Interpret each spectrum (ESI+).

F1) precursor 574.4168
large (>33%): 89.0602 [C4H9O2+]	133.0868 [C6H13O3+]. medium (8-33%): 117.0915 [C6H13O2+]	177.1132 [C8H17O4+]. small (<8%): 84.0810	87.0444 [C4H7O2+]	124.9840	143.0555	232.8637	462.0163.
Annotation: Likely formula C27H56O11 ([M+NH4]+, ion C27H60NO11+). This scan alone may not settle the call. (p = 0.77). tR 535 s.

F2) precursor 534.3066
large (>33%): 98.0600 [C5H8NO+]	154.0864 [C8H12NO2+]	318.2072 [C19H28NO3+]	460.2693 [C26H38NO6+ (loss of C3H6O2)]. medium (8-33%): 110.0965 [C7H12N+]	128.1070 [C7H14NO+]	159.1170 [C12H15+]	208.1335 [C12H18NO2+]	282.1711 [C15H24NO4+]	442.2598 [C26H36NO5+ (loss of C3H8O3)].
Annotation: [M+H]+ of C29H43NO8; a weak lead is CC(=O)OC(C)C=CC(=O)NC1CC(C)C(CC=C(C)C=CC2CC3(CC(CC(=O)O)O2)OC3C)OC1C or something close to it. (p = 0.51). tR 535 s.
Candidates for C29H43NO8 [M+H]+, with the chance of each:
- CCC(=O)OC(C)C=CC(=O)NC1CC(C)C(CC=C(C)C=CC2CC3(CO3)CC(CC(=O)O)O2)OC1C (in silico) (7%)
- CC(=O)OC(C)C=CC(=O)NC1CC(C)C(CC=C(C)C=CC2OC(CC(=O)O)CC3(CO3)C2C)OC1C (3%)
- CC(=O)OC(C)C=CC(=O)NC1CC(C)C(CC=C(C)C=CC2CC3(CC(CC(=O)O)O2)OC3C)OC1C (3%)
- none of these (87%)

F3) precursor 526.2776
large (>33%): 89.0596	129.1023	133.0860	218.1507 [C12H21NNaO+]	256.2643 [C16H34NO+]	257.2676	327.2028. medium (8-33%): 84.0807 [C5H10N+]	133.0319	179.0379.
Annotation: Ion formula probably C28H41NNaO7+. Another ion of the same compound would help confirm this. (p = 0.88). tR 537 s.

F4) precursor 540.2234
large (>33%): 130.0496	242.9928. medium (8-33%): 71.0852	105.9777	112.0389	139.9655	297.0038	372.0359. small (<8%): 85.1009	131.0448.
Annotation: Small ions: 130.0496 C5H8NO3+, 112.0389 C5H6NO2+, 85.1009 C6H13+, 71.0852 C5H11+. tR 538 s.

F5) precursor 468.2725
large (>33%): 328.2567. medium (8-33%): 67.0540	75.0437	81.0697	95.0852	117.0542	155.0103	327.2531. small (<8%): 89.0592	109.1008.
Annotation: The ion is C21H43NO8P+. tR 541 s.

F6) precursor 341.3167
large (>33%): 70.0650 [C4H8N+]	294.2807. medium (8-33%): 88.0756 [C4H10NO+]	323.3073. small (<8%): 81.0698	83.0854	87.0917	95.0855	140.1074	324.2915.
Annotation: Likely formula C20H40N2O2 ([M+H]+, ion C20H41N2O2+). (p = 0.87). tR 541 s.

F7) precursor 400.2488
large (>33%): 98.0601 [C5H8NO+]	99.0636	145.1014 [C11H13+]	208.1337 [C12H18NO2+]	209.1369	210.1394 [C16H18+•]. medium (8-33%): 99.0441 [C5H7O2+]	146.1049	154.0865 [C8H12NO2+]	155.0897.
Annotation: Ion formula probably C24H34NO4+. This scan alone may not settle the call. (p = 0.81). tR 543 s.

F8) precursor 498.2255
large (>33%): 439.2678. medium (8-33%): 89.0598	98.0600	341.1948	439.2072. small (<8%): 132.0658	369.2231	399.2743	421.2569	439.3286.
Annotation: The ion is C26H37KNO6+. Another ion of the same compound would help confirm this. Much of the strong signal is not assigned to this ion. tR 544 s.

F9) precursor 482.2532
large (>33%): 378.2402 [C23H33NNaO2+]	422.2301 [C24H33NNaO4+ (loss of C2H4O2)]	482.2505 [C26H37NNaO6+ (precursor)]. medium (8-33%): 98.0597 [C5H8NO+]	352.1878 [C20H27NNaO3+]	400.2482 [C24H34NO4+ (loss of C2H3NaO2)]	438.2615 [C25H37NNaO4+ (loss of CO2)]. small (<8%): 145.1010 [C11H13+]	308.1985 [C19H27NNaO+]	356.2579 [C23H34NO2+].
Annotation: [M+Na]+ of C26H37NO6; best candidate, uncertain: Spliceostatin E, CC(=O)OC(C)C=CC(=O)NC1CC(C)C(CC=C(C)C=CC2CC(C)=CC(=O)O2)OC1C. (p = 0.66). tR 544 s.
Candidates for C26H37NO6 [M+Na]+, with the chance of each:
- Spliceostatin E, CC(=O)OC(C)C=CC(=O)NC1CC(C)C(CC=C(C)C=CC2CC(C)=CC(=O)O2)OC1C (66%)
- none of these (34%)

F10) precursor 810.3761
large (>33%): 155.0704 [C8H11O3+]	345.1556 [C16H25O8+]. medium (8-33%): 87.0439 [C4H7O2+]	173.0811 [C8H13O4+]	241.1075 [C12H17O5+]	259.1180 [C12H19O6+]	431.1927 [C20H31O10+]. small (<8%): 363.1646 [C16H27O9+]	449.2050	517.2309.
Annotation: Likely CC(O)CC(=O)OC(C)CC(=O)OC(C)CC(=O)OC(C)CC(=O)OC(C)CC(=O)OC(C)CC(=O)OC(C)CC(=O)OC(C)CC(=O)OC(C)CC(=O)O (C36H56O19, [M+NH4]+). Class: Carboxylic acids and derivatives. (p = 0.75). tR 545 s.
Candidates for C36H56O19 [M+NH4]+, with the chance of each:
- CC(O)CC(=O)OC(C)CC(=O)OC(C)CC(=O)OC(C)CC(=O)OC(C)CC(=O)OC(C)CC(=O)OC(C)CC(=O)OC(C)CC(=O)OC(C)CC(=O)O (75%)
- none of these (25%)

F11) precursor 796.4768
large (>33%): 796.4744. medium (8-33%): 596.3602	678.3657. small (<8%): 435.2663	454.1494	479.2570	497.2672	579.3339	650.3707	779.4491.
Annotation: Precursor loses NH3 to 779.4491. tR 546 s.

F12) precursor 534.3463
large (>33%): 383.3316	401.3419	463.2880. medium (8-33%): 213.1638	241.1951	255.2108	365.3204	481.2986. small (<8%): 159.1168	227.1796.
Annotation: Likely formula C27H48O7S ([M+NH4]+, ion C27H52NO7S+). tR 550 s.

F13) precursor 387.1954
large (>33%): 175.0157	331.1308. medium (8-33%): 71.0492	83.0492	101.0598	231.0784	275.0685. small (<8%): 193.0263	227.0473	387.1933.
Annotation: Small ions: 101.0598 C5H9O2+, 83.0492 C5H7O+, 71.0492 C4H7O+. tR 550 s.

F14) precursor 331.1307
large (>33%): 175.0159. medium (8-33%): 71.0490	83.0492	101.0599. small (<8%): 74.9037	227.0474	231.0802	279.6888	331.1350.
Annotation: Candidate ion formulas, none certain: C15H24O6P+, score 0.54; C20H20NaO3+, score 0.23. Top candidate: [M+H]+ of C15H23O6P. If C15H24O6P+: assigned ions: 227.0474 C10H12O4P+, 175.0159 C6H8O4P+, 101.0599 C5H9O2+, 83.0492 C5H7O+, 71.0490 C4H7O+. tR 550 s.

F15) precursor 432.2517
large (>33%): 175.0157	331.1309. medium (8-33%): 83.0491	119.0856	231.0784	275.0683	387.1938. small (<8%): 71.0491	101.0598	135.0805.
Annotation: Precursor loses C2H7N to 387.1938. Small ions: 135.0805 C9H11O+, 119.0856 C9H11+, 83.0491 C5H7O+, 71.0491 C4H7O+. Candidate ion formulas, none certain: C21H39NO6P+, score 0.44. tR 550 s.

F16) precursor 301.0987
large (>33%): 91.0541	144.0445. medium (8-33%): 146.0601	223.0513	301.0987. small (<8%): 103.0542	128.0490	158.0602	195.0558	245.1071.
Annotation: Candidate ion formulas, none certain: C16H14FN2O3+, score 0.87; C19H13N2O2+, score 0.11. If C16H14FN2O3+: main product ions: 223.0513 C10H8FN2O3+, 146.0601 C9H8NO+, 144.0445 C9H6NO+, 103.0542 C8H7+, 91.0541 C7H7+. tR 553 s.

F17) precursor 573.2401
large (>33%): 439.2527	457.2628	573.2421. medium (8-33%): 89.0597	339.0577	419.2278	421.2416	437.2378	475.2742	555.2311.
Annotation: Small ions: 89.0597 C4H9O2+. tR 556 s.

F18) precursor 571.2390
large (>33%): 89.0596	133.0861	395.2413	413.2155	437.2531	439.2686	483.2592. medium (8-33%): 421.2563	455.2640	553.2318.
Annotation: Small ions: 133.0861 C6H13O3+, 89.0596 C4H9O2+. Possible markers: 133.0861 (polyethylene glycol unit), 89.0596 (polyethylene glycol unit). tR 556 s.

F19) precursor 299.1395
large (>33%): 144.0445 [C9H6NO+]	267.1137 [C16H15N2O2+ (loss of CH4O)]. medium (8-33%): 124.0757 [C7H10NO+]	211.0507 [C12H7N2O2+ (loss of C5H12O)]	224.0586 [C13H8N2O2+•]	285.1247. small (<8%): 199.0506 [C11H7N2O2+]	211.1236 [C14H15N2+ (loss of C3H4O3)]	225.0664 [C13H9N2O2+ (loss of C4H10O)]	239.1187 [C15H15N2O+ (loss of C2H4O2)].
Annotation: [M+H]+ of C17H18N2O3; best candidate, uncertain: COC(=O)c1nc(CC(C)C)oc1-c1c[nH]c2ccccc12. Class: Indoles and derivatives. (p = 0.59). tR 557 s.
Candidates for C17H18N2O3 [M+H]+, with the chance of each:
- COC(=O)c1nc(CC(C)C)oc1-c1c[nH]c2ccccc12 (59%)
- none of these (41%)

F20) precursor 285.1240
large (>33%): 144.0445 [C9H6NO+]	267.1133 [C16H15N2O2+ (loss of H2O)]. medium (8-33%): 124.0758 [C7H10NO+]	211.0505 [C12H7N2O2+ (loss of C4H10O)]	211.1235 [C14H15N2+ (loss of C2H2O3)]	224.0584 [C13H8N2O2+•]	285.1241 [C16H17N2O3+ (precursor)]. small (<8%): 57.0699 [C4H9+]	199.0506 [C11H7N2O2+ (loss of C5H10O)]	239.1185 [C15H15N2O+ (loss of CH2O2)].
Annotation: [M+H]+ of C16H16N2O3; a weak lead is CC(C)Cc1nc(C(=O)O)c(-c2c[nH]c3ccccc23)o1 or something close to it. Class: Indoles and derivatives. (p = 0.51). tR 557 s.
Candidates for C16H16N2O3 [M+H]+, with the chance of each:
- CC(C)Cc1nc(C(=O)O)c(-c2c[nH]c3ccccc23)o1 (39%)
- 2-butyl-5-indol-1-yl-1,3-oxazole-4-carboxylic acid, CCCCc1nc(C(=O)O)c(-n2ccc3ccccc32)o1 (3%)
- none of these (58%)

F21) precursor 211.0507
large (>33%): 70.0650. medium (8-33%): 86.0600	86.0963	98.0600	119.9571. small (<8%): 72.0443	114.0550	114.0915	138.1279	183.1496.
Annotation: Not annotated. tR 557 s.

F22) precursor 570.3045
large (>33%): 89.0602	133.0868	395.2441 [C22H35O6+]	413.2174 [C21H33O8+]	439.2713 [C27H37NO4+•]	483.2626 [C28H37NO6+•]. medium (8-33%): 84.0812 [C5H10N+]	134.0902	341.1945	371.2340 [C25H32NaO+].
Annotation: Likely formula C30H45NO8 ([M+Na]+, ion C30H45NNaO8+). Another ion of the same compound would help confirm this. (p = 0.71). tR 557 s.

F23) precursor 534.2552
large (>33%): 155.0703 [C8H11O3+]. medium (8-33%): 87.0439 [C4H7O2+]	241.1077 [C12H17O5+]	259.1185 [C12H19O6+]	345.1556 [C16H25O8+]	383.3330	463.2892. small (<8%): 173.0812 [C8H13O4+]	401.3421	431.1934.
Annotation: [M+NH4]+ of C24H36O12; best candidate, uncertain: CC1CC(=O)OC(C)CC(=O)OC(C)CC(=O)OC(C)CC(=O)OC(C)CC(=O)OC(C)CC(=O)O1. (p = 0.59). tR 557 s.
Candidates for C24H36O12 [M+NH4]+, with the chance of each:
- CC1CC(=O)OC(C)CC(=O)OC(C)CC(=O)OC(C)CC(=O)OC(C)CC(=O)OC(C)CC(=O)O1 (59%)
- CCC1OC(=O)C(CC)OC(=O)C(CC)OC(=O)C(CC)OC(=O)C(CC)OC(=O)C(CC)OC1=O (9%)
- none of these (32%)

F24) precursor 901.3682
large (>33%): 281.1006 [C12H18NaO6+]	367.1373 [C16H24NaO8+]	453.1741	901.3663 [C40H62NaO21+ (precursor)]. medium (8-33%): 195.0633 [C8H12NaO4+]	385.1480	471.1848	539.2105	557.2216	625.2477.
Annotation: Likely CC(O)CC(=O)OC(C)CC(=O)OC(C)CC(=O)OC(C)CC(=O)OC(C)CC(=O)OC(C)CC(=O)OC(C)CC(=O)OC(C)CC(=O)OC(C)CC(=O)OC(C)CC(=O)O (C40H62O21, [M+Na]+). Class: Carboxylic acids and derivatives. (p = 0.76). tR 558 s.
Candidates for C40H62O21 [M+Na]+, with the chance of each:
- CC(O)CC(=O)OC(C)CC(=O)OC(C)CC(=O)OC(C)CC(=O)OC(C)CC(=O)OC(C)CC(=O)OC(C)CC(=O)OC(C)CC(=O)OC(C)CC(=O)OC(C)CC(=O)O (76%)
- none of these (24%)

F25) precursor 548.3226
large (>33%): 98.0601 [C5H8NO+]	154.0864 [C8H12NO2+]	460.2694 [C26H38NO6+ (loss of C4H8O2)]. medium (8-33%): 110.0965 [C7H12N+]	128.1070 [C7H14NO+]	180.1387 [C11H18NO+]	208.1337 [C12H18NO2+]	296.1864 [C16H26NO4+]	318.2070 [C19H28NO3+]	442.2591 [C26H36NO5+].
Annotation: Likely formula C30H45NO8 ([M+H]+, ion C30H46NO8+). (p = 0.76). tR 558 s.
Candidates, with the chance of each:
- Spliceostatin I, CCOCC1(O)CC(C=CC(C)=CCC2OC(C)C(NC(=O)C=CC(C)OC(C)=O)CC2C)OC(CC(=O)O)C1 as [M+H-H2O]+ (7%)
- CC(C=CC1CC2(CO2)CC(CC(=O)O)O1)=CCC1OC(C)C(NC(=O)C=CC(C)OC(=O)C(C)C)CC1C as [M+H]+ (in silico) (4%)
- none of these (89%)

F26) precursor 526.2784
large (>33%): 89.0593	133.0855	380.2477	398.2219	424.2732	468.2625. medium (8-33%): 98.0596 [C5H8NO+]	327.2021	397.2183 [C19H34NaO7+]	440.2681.
Annotation: Ion formula probably C28H41NNaO7+. This scan alone may not settle the call. (p = 0.82). tR 558 s.
Candidates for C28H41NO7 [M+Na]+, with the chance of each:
- CC(=O)OC(C)C=CC(=O)NC1CC(C)C(CC=C(C)C=CC2CC3(CO3)CC(CC=O)O2)OC1C (14%)
- Spliceostatin B, C=C1CC(C=CC(C)=CCC2OC(C)C(NC(=O)C=CC(C)OC(C)=O)CC2C)OC(CC(=O)O)C1 (14%)
- CC(=O)OC(C)C=CC(=O)NC1CC(C)C(CC=C(C)C=CC2OC3(CC3)CC3(CO3)C2O)OC1C (13%)
- none of these (59%)

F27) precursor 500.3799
large (>33%): 89.0597 [C4H9O2+]	133.0861 [C6H13O3+]. medium (8-33%): 71.0855 [C5H11+]	177.1127 [C8H17O4+]. small (<8%): 73.0647	87.0440 [C4H7O2+]	117.0910 [C6H13O2+]	201.1854	371.2300	483.3546 [C24H51O9+ (loss of NH3)].
Annotation: [M+NH4]+ of C24H50O9; best candidate, uncertain: CCCCCCCCOCCOCCOCCOCCOCCOCCOCCOCCO. Class: Organooxygen compounds. (p = 0.65). tR 561 s.
Candidates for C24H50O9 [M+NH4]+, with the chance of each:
- CCCCCCCCOCCOCCOCCOCCOCCOCCOCCOCCO (65%)
- none of these (35%)

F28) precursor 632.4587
large (>33%): 89.0596 [C4H9O2+]	133.0860 [C6H13O3+]. medium (8-33%): 87.0440 [C4H7O2+]	117.0910 [C6H13O2+]	177.1125 [C8H17O4+]. small (<8%): 157.1587	201.1854 [C12H25O2+]	221.1388 [C10H21O5+]	615.4336	632.4571 [C30H66NO12+ (precursor)].
Annotation: [M+NH4]+ of C30H62O12; best candidate, uncertain: CCCCCCCCOCCOCCOCCOCCOCCOCCOCCOCCOCCOCCOCCO. Class: Organooxygen compounds. (p = 0.61). tR 561 s.
Candidates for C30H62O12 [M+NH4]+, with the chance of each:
- CCCCCCCCOCCOCCOCCOCCOCCOCCOCCOCCOCCOCCOCCO (61%)
- none of these (39%)

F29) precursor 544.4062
large (>33%): 89.0602 [C4H9O2+]	133.0869 [C6H13O3+]. medium (8-33%): 177.1137. small (<8%): 73.0652 [C4H9O+]	87.0445 [C4H7O2+]	117.0918 [C6H13O2+]	157.1598	201.1867	245.2130	527.3822.
Annotation: [M+NH4]+ of C26H54O10; best candidate, uncertain: CCCCCCCCOCCOCCOCCOCCOCCOCCOCCOCCOCCO. (p = 0.66). tR 562 s.
Candidates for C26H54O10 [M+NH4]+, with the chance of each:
- CCCCCCCCOCCOCCOCCOCCOCCOCCOCCOCCOCCO (66%)
- CCCCC(CC)COCCOCCOCCOCCOCCOCCOCCOCCOCCO (4%)
- none of these (30%)

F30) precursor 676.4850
large (>33%): 89.0596 [C4H9O2+]	133.0860 [C6H13O3+]. medium (8-33%): 87.0440 [C4H7O2+]	117.0910 [C6H13O2+]	177.1126 [C8H17O4+]. small (<8%): 157.1581	201.1853 [C12H25O2+]	221.1390	535.4758	676.4888 [C32H70NO13+ (precursor)].
Annotation: [M+NH4]+ of C32H66O13; best candidate, uncertain: CCCCCCCCOCCOCCOCCOCCOCCOCCOCCOCCOCCOCCOCCOCCO. (p = 0.69). tR 562 s.
Candidates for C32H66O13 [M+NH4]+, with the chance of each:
- CCCCCCCCOCCOCCOCCOCCOCCOCCOCCOCCOCCOCCOCCOCCO (69%)
- none of these (31%)

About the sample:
Organism: Burkholderia
Acquired on: Orbitrap ID-X
Extract: methanol pellet extraction
Medium: 2S4G
Method: Orbitrap ID-X LC-MS/MS
Data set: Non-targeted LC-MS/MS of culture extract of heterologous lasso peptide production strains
